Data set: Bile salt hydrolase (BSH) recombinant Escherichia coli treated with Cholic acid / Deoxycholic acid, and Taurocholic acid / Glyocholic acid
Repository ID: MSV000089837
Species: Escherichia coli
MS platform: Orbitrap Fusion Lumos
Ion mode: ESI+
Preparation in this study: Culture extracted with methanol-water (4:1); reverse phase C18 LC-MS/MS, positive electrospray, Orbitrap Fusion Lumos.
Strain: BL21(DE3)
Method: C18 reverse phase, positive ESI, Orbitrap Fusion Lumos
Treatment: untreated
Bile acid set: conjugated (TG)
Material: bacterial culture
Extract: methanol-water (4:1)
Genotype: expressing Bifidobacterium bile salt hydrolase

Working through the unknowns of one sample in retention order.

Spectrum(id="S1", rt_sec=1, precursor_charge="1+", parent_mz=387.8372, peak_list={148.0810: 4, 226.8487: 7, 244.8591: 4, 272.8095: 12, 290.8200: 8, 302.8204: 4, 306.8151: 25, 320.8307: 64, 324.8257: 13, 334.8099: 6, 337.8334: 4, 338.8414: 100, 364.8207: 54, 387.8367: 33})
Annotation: Reads as inorganic or metal-containing ion. Estimated probability 0.80.

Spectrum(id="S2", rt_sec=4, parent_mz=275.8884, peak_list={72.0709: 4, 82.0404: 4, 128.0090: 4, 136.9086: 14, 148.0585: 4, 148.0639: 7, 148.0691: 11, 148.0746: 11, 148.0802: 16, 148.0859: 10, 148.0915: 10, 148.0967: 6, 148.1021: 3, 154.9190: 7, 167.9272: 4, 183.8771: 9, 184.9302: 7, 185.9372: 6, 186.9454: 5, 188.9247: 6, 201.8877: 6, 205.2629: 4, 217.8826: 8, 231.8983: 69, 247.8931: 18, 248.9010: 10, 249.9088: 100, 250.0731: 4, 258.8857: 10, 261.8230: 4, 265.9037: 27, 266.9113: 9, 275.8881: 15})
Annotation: Reads as inorganic or metal-containing ion. Estimated probability 0.80.

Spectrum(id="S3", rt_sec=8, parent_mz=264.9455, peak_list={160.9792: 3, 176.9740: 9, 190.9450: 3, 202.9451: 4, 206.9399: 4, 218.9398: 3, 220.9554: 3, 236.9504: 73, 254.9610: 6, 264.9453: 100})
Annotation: Reads as inorganic or metal-containing ion. Estimated probability 0.80.

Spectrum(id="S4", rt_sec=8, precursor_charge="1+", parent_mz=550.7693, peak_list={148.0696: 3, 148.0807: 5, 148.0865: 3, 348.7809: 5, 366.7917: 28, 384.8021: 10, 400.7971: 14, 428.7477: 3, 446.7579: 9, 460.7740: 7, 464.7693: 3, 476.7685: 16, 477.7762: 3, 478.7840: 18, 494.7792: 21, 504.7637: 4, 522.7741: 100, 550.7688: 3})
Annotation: Reads as inorganic or metal-containing ion. Estimated probability 0.80.

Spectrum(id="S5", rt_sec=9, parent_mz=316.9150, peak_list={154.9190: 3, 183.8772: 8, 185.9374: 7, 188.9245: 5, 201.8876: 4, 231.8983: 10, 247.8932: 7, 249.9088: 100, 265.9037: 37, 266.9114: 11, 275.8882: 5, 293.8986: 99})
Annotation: Reads as inorganic or metal-containing ion. Estimated probability 0.80.

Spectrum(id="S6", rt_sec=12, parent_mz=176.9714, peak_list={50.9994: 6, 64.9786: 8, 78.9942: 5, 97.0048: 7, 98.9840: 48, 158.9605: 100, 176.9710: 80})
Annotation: Tentatively Medronic acid, O=P(O)(O)CP(=O)(O)O or a related isomer (CH6O6P2, [M+H]+). Class: Organic phosphonic acids and derivatives. Estimated probability 0.53.
Peaks: 97.0048 = CH6O3P+ (loss of HPO3); 158.9605 = CH5O5P2+ (loss of H2O); 176.9710 = precursor
Chance of each structure for CH6O6P2 [M+H]+: Medronic acid, O=P(O)(O)CP(=O)(O)O, p=0.48; none of these, p=0.52

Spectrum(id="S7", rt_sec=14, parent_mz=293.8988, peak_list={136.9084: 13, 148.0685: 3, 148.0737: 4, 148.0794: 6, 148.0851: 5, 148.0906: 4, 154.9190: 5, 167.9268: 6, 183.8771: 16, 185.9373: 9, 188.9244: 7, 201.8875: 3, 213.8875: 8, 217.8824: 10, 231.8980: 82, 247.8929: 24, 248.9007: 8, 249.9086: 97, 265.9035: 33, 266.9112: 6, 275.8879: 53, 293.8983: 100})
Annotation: Reads as inorganic or metal-containing ion. Estimated probability 0.80.

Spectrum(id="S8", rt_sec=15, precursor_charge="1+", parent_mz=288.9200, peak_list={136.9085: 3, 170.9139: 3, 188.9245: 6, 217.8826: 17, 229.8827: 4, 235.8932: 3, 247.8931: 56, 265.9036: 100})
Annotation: Reads as inorganic or metal-containing ion. Estimated probability 0.80.
